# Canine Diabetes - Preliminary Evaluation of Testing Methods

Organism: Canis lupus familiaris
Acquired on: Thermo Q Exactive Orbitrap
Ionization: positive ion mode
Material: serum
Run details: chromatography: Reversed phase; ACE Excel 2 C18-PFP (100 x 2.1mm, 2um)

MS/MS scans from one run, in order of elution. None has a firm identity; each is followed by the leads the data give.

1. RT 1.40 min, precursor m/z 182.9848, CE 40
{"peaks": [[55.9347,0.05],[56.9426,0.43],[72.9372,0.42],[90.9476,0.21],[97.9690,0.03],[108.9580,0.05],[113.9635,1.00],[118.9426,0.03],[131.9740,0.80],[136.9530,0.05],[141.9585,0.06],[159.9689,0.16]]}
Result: Reads as inorganic or metal-containing ion.

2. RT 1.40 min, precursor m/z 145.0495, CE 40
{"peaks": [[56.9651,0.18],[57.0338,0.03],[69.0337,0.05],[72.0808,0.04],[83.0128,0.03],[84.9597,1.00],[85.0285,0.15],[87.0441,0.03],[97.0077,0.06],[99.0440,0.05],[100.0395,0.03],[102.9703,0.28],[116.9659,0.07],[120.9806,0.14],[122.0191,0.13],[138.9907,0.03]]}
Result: Best ion formula, uncertain: C6H9O4+. Some main peaks are unassigned, so the spectrum may be mixed. The spectrum may be mixed.

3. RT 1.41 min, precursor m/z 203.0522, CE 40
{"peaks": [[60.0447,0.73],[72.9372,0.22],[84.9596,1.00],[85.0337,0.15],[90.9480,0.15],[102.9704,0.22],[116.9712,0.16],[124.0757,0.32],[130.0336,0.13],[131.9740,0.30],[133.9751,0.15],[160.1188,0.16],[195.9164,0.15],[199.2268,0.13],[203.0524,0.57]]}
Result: No confident formula. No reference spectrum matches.

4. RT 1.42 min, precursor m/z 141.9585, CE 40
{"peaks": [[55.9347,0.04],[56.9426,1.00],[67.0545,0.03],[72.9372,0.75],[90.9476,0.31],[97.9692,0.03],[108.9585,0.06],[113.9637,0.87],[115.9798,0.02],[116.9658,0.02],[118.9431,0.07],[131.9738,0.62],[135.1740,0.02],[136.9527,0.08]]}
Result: Reads as inorganic or metal-containing ion.

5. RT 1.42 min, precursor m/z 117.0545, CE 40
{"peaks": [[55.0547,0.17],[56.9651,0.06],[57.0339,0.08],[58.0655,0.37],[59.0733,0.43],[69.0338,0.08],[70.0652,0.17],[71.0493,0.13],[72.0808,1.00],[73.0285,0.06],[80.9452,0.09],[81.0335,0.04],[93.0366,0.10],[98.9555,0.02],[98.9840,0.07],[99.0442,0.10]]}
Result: Precursor loses CH2O2 to 71.0493. No confident formula. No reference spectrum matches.

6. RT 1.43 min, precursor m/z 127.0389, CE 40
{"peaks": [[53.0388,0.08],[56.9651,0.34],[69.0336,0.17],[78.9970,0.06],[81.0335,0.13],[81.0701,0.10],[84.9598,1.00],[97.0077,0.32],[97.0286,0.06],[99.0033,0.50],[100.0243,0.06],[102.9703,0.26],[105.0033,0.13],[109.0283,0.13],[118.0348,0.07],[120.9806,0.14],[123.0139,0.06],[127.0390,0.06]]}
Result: Best ion formula, uncertain: C6H7O3+. A better scan would help confirm this. Some main peaks are unassigned, so the spectrum may be mixed. The spectrum may be mixed.

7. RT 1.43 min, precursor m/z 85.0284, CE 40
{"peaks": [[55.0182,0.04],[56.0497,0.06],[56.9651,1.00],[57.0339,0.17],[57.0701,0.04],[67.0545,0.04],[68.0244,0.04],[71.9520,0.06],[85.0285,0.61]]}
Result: Best ion formula, uncertain: C4H5O2+. Another ion of the same compound would help confirm this. The spectrum may be mixed.

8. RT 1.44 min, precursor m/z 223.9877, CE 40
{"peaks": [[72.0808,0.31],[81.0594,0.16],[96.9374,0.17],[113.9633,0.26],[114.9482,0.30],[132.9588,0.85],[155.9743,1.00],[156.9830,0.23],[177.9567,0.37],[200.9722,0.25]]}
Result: Reads as inorganic or metal-containing ion.

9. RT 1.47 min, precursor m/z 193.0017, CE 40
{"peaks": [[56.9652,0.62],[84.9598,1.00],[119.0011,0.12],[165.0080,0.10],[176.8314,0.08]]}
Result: Reads as inorganic or metal-containing ion.

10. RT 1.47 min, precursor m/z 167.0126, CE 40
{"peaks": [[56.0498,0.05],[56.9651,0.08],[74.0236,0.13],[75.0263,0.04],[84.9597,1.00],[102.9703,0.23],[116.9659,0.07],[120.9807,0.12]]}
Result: Reads as inorganic or metal-containing ion.

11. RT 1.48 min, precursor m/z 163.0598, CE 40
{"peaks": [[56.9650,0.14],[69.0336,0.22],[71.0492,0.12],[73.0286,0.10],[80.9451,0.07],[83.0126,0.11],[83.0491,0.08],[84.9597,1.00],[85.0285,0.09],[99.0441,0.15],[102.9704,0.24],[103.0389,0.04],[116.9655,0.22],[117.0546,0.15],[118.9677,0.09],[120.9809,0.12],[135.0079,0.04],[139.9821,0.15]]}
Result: Best ion formula, uncertain: C6H11O5+. Some main peaks are unassigned, so the spectrum may be mixed.

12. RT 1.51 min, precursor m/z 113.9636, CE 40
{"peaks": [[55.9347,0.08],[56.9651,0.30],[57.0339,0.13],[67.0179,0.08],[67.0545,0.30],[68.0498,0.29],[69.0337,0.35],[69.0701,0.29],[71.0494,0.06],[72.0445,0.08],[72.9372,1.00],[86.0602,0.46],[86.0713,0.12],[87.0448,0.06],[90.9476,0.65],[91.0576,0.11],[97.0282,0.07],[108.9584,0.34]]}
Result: Likely iron adduct ion: FeC2H4NO+. The spectrum may be mixed.

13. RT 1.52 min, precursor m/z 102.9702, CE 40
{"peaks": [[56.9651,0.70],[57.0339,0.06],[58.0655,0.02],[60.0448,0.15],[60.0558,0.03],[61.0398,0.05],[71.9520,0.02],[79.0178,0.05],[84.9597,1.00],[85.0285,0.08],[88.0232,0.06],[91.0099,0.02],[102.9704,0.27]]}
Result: Precursor loses H2O to 84.9597, CH2O2 to 56.9651. No confident formula. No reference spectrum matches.

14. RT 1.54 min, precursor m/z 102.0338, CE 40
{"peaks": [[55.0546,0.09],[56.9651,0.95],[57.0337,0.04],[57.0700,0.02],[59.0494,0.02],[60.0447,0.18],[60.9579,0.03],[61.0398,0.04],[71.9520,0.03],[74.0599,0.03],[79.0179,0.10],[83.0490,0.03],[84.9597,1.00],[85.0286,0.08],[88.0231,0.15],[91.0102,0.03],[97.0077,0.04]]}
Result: No confident formula. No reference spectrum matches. The spectrum may be mixed.

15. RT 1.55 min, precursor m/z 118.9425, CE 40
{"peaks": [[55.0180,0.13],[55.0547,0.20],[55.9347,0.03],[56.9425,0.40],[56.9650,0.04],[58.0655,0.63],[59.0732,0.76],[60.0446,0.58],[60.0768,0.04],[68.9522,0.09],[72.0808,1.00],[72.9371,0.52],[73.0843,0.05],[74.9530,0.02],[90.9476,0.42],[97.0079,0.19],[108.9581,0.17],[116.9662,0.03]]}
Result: Likely iron adduct ion: FeCH3O3+. A better scan would help confirm this.

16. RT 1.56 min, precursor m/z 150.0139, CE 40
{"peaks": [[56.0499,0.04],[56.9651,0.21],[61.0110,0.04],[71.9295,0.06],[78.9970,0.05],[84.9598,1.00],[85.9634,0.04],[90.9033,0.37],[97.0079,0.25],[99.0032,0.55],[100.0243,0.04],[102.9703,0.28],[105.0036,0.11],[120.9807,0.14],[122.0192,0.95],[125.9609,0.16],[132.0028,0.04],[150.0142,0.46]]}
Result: Reads as inorganic or metal-containing ion.

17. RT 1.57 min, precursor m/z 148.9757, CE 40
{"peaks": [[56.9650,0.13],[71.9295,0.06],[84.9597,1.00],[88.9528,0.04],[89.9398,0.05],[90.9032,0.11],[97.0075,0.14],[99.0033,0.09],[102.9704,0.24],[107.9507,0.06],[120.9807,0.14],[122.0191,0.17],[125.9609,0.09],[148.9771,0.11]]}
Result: Reads as inorganic or metal-containing ion.

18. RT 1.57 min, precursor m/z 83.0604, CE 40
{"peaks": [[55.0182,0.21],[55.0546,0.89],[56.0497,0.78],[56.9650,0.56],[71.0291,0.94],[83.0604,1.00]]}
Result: Ion C4H7N2+, likely [M+H]+ of C4H6N2; structure open.

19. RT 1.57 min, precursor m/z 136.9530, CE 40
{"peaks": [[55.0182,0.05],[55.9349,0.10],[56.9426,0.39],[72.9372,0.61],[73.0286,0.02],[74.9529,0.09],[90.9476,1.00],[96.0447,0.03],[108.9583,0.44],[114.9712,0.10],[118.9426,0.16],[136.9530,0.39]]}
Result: Reads as inorganic or metal-containing ion.

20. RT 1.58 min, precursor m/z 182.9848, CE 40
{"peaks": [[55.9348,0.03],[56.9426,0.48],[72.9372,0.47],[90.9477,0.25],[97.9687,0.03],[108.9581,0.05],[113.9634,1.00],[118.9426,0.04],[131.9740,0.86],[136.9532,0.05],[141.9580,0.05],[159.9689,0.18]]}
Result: Reads as inorganic or metal-containing ion.

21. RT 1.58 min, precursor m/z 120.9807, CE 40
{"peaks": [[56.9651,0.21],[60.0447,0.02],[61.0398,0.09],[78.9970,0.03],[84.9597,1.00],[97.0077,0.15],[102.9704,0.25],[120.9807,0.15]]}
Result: Reads as inorganic or metal-containing ion.

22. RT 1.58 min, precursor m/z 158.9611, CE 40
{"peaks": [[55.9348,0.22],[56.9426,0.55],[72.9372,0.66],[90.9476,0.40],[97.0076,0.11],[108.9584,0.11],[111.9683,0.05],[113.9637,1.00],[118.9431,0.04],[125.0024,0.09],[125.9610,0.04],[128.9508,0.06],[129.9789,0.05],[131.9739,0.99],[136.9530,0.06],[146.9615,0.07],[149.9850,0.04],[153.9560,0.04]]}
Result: Reads as inorganic or metal-containing ion.

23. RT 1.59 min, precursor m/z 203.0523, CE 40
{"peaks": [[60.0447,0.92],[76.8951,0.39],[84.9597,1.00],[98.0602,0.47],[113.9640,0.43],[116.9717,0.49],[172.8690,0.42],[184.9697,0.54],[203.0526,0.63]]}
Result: Reads as inorganic or metal-containing ion. A better scan would help confirm this.

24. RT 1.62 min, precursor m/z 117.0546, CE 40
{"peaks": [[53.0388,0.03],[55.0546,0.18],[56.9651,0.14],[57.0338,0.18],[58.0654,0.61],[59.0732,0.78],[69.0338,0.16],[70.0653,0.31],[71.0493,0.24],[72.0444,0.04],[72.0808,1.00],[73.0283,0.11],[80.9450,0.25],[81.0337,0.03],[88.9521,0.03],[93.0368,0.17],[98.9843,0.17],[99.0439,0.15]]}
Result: Precursor loses H2O to 99.0439, CH2O2 to 71.0493, C2H4O2 to 57.0338. No confident formula. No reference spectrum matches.

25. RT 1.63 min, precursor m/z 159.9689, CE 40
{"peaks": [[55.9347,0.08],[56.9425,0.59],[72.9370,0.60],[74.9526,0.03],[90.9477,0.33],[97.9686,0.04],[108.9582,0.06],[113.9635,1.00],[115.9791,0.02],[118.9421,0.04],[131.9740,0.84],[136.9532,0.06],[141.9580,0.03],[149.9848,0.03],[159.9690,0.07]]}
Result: Reads as inorganic or metal-containing ion.
